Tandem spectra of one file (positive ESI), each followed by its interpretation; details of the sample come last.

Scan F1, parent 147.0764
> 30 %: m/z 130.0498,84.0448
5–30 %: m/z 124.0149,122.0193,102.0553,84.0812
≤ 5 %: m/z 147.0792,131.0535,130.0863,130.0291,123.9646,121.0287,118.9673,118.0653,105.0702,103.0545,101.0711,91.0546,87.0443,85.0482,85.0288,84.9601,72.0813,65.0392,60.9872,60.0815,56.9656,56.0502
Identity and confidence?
Likely Glutamine, NC(=O)CCC(N)C(=O)O (C5H10N2O3, [M+H]+). Likely class: Carboxylic acids and derivatives. tR 70 s.
Possible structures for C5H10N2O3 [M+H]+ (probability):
  Glutamine, NC(=O)CCC(N)C(=O)O (90%)
  not listed (10%)
Peak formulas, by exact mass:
  130.0498: C5H8NO3+
  102.0553: C4H8NO2+
  87.0443: C4H7O2+
  84.0448: C4H6NO+

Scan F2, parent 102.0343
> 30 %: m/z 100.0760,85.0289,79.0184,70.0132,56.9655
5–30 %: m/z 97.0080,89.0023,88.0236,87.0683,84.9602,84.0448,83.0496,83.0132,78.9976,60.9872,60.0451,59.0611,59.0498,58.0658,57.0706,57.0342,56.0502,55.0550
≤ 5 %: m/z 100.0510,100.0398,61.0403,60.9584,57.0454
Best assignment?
No confident formula. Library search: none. tR 80 s.

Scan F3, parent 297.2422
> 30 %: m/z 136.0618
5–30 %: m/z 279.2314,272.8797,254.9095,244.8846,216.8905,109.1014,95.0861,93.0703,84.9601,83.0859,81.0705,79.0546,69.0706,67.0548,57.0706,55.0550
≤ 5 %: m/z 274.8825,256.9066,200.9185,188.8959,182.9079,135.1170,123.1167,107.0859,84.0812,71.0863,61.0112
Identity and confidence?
Composition C18H33O3+; not identified further. Some main peaks are unassigned, so the spectrum may be mixed. tR 85 s.

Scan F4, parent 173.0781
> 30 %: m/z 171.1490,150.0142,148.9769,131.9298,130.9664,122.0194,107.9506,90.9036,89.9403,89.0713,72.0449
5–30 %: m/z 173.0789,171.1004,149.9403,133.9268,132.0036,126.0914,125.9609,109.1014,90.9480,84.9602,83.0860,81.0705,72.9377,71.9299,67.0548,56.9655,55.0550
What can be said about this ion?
Ion formula probably C6H14NaO4+. This spectrum alone may not be enough to confirm it. Some main peaks are unassigned, so the spectrum may be mixed. tR 106 s.

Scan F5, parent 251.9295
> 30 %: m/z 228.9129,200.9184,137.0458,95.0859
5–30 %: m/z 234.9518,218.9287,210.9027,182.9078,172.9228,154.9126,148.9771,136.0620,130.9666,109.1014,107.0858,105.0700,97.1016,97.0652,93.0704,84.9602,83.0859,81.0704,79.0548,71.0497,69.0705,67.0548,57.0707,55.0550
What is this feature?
No confident formula. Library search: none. tR 108 s.

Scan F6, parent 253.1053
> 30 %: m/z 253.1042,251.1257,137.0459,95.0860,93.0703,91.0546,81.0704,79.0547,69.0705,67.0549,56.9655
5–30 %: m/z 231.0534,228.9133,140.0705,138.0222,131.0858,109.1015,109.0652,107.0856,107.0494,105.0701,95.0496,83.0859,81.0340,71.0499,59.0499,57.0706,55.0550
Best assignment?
Low-mass fragments fit 109.1015 C8H13+, 109.0652 C7H9O+, 107.0856 C8H11+, 107.0494 C7H7O+, 105.0701 C8H9+, 95.0860 C7H11+, 95.0496 C6H7O+, 93.0703 C7H9+, 91.0546 C7H7+, 83.0859 C6H11+, 81.0704 C6H9+, 81.0340 C5H5O+, 79.0547 C6H7+, 71.0499 C4H7O+, 69.0705 C5H9+, 67.0549 C5H7+, 59.0499 C3H7O+, 57.0706 C4H9+, 55.0550 C4H7+. Often a marker: 91.0546 (benzyl or tropylium); isomers are possible. Formula candidates: C12H14N4NaO+, score 0.10. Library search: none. tR 135 s.

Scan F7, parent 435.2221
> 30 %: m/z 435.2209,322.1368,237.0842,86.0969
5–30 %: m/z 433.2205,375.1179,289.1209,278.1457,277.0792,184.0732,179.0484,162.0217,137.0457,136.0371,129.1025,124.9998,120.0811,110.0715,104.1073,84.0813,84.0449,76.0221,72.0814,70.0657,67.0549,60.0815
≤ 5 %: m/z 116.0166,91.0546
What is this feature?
Low-mass fragments fit 129.1025 C6H13N2O+, 120.0811 C8H10N+, 110.0715 C5H8N3+, 104.1073 C5H14NO+, 91.0546 C7H7+, 86.0969 C5H12N+, 84.0813 C5H10N+, 84.0449 C4H6NO+, 72.0814 C4H10N+, 70.0657 C4H8N+, 67.0549 C5H7+, 60.0815 C3H10N+. Often a marker: 120.0811 (phenylalanine immonium), 110.0715 (histidine immonium), 104.1073 (choline); isomers are possible. No confident formula. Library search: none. tR 136 s.

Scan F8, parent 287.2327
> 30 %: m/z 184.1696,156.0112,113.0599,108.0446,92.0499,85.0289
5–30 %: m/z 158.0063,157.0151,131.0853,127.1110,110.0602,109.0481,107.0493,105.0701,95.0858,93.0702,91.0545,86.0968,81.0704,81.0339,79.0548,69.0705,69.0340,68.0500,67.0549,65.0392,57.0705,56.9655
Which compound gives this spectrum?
Ion formula probably C15H31N2O3+. This spectrum alone may not be enough to confirm it. tR 143 s.
Possible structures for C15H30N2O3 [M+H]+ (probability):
  carboxymethyl-dimethyl-[3-(octanoylamino)propyl]azanium, CCCCCCCC(=O)NCCC[N+](C)(C)CC(=O)[O-] (15%)
  not listed (85%)
Peak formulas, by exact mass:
  184.1696: C11H22NO+
  131.0853: C10H11+
  113.0599: C6H9O2+
  110.0602: C6H8NO+
  108.0446: C6H6NO+
  107.0493: C7H7O+
  105.0701: C8H9+
  95.0858: C7H11+
  93.0702: C7H9+
  92.0499: C6H6N+
  91.0545: C7H7+
  86.0968: C5H12N+
  85.0289: C4H5O2+
  81.0704: C6H9+
  81.0339: C5H5O+
  79.0548: C6H7+
  69.0705: C5H9+
  69.0340: C4H5O+
  68.0500: C4H6N+
  67.0549: C5H7+
  65.0392: C5H5+
  57.0705: C4H9+

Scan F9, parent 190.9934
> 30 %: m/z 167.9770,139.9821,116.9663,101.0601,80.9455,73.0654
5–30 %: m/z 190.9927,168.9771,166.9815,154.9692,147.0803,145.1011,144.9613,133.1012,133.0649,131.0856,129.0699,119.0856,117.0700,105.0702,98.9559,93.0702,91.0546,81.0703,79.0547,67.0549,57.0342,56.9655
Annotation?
Reads as inorganic or metal-containing ion. tR 145 s.

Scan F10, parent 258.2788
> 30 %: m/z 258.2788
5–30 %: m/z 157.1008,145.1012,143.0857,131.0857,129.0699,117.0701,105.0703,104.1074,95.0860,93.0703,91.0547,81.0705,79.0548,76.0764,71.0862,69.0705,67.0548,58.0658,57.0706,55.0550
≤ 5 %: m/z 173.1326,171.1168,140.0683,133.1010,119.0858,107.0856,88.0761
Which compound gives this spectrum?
Ion formula probably C16H36NO+. tR 163 s.

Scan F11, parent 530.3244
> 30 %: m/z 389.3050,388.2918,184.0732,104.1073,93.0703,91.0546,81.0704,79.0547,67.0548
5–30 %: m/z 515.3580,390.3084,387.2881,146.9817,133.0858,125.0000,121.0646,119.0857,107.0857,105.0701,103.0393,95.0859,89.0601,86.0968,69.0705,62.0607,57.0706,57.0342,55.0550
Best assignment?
Ion formula probably C27H49NO7P+. tR 174 s.
Peak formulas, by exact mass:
  389.3050: C25H41O3+
  184.0732: C5H15NO4P+
  125.0000: C2H6O4P+
  121.0646: C8H9O+
  119.0857: C9H11+
  107.0857: C8H11+
  105.0701: C8H9+
  104.1073: C5H14NO+
  103.0393: C4H7O3+
  95.0859: C7H11+
  93.0703: C7H9+
  91.0546: C7H7+
  86.0968: C5H12N+
  81.0704: C6H9+
  79.0547: C6H7+
  69.0705: C5H9+
  67.0548: C5H7+
  62.0607: C2H8NO+
  57.0706: C4H9+
  57.0342: C3H5O+
  55.0550: C4H7+

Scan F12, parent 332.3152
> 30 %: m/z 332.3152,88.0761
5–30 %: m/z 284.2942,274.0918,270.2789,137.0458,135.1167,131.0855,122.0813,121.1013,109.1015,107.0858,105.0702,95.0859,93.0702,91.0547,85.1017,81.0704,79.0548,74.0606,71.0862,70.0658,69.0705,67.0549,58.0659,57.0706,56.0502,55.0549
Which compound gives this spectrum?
Ion formula probably C19H42NO3+. This spectrum alone may not be enough to confirm it. tR 191 s.
Possible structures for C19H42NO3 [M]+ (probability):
  CCCCCCCCCCCCCCC[N+](O)(CCO)CCO (in silico) (10%)
  not listed (90%)
Peak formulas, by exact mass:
  332.3152: C19H42NO3+ (precursor)
  284.2942: C18H38NO+
  270.2789: C17H36NO+
  135.1167: C10H15+
  122.0813: C4H12NO3+
  121.1013: C9H13+
  109.1015: C8H13+
  107.0858: C8H11+
  105.0702: C8H9+
  95.0859: C7H11+
  93.0702: C7H9+
  91.0547: C7H7+
  88.0761: C4H10NO+
  85.1017: C6H13+
  81.0704: C6H9+
  79.0548: C6H7+
  74.0606: C3H8NO+
  71.0862: C5H11+
  70.0658: C4H8N+
  69.0705: C5H9+
  67.0549: C5H7+
  58.0659: C3H8N+
  57.0706: C4H9+
  56.0502: C3H6N+
  55.0549: C4H7+

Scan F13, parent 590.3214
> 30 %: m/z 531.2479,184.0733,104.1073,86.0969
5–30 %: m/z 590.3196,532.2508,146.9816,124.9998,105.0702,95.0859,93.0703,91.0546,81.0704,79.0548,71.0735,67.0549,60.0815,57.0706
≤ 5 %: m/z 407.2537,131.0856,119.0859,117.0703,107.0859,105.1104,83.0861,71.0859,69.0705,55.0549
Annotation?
Tentatively the lipid LPC 22:6 (C30H50NO7P, [M+Na]+). tR 194 s.
Peak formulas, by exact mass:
  590.3196: C30H50NNaO7P+ (precursor)
  531.2479: C27H41NaO7P+
  146.9816: C2H5NaO4P+
  105.0702: C8H9+
  104.1073: C5H14NO+
  95.0859: C7H11+
  93.0703: C7H9+
  91.0546: C7H7+
  86.0969: C5H12N+
  81.0704: C6H9+
  79.0548: C6H7+
  71.0859: C5H11+
  69.0705: C5H9+
  67.0549: C5H7+
  60.0815: C3H10N+
  57.0706: C4H9+
  55.0549: C4H7+

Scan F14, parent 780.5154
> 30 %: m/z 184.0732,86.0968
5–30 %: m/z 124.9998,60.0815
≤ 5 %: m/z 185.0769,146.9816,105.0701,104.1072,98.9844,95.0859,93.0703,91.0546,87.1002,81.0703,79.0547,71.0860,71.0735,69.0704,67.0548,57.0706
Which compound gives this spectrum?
Low-mass fragments fit 86.0968 C5H12N+, 60.0815 C3H10N+. No confident formula. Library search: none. tR 196 s.

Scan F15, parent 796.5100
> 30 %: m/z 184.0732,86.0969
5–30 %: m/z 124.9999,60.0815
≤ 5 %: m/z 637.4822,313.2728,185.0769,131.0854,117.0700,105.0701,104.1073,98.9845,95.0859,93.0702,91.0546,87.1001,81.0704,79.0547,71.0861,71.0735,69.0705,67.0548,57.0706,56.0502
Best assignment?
Low-mass fragments fit 86.0969 C5H12N+, 60.0815 C3H10N+. No confident formula. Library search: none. tR 197 s.

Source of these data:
Source: Mus musculus
Instrument: Q Exactive
This injection: latitude and longitude as deposited: 35.19 N, 97.44 W; material: heart slices; extract: methanol-water (1:1); method: C8 column, positive mode, Q Exactive
Project: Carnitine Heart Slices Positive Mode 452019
